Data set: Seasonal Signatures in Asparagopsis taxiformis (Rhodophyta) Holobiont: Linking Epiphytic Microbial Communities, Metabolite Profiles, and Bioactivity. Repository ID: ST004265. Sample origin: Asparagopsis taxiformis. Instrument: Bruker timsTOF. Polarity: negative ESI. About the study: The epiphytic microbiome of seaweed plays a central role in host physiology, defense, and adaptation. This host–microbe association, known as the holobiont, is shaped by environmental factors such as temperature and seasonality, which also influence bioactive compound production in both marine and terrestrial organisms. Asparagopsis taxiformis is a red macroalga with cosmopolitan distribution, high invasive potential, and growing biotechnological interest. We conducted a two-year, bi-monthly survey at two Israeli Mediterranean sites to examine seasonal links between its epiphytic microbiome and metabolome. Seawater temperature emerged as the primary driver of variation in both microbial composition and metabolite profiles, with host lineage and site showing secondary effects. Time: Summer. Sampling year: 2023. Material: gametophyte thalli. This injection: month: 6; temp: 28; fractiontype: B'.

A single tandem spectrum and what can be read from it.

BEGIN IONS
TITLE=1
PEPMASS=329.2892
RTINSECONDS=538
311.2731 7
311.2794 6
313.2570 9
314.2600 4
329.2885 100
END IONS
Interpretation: Ion formula probably C20H41OS-. A better scan would help confirm this.
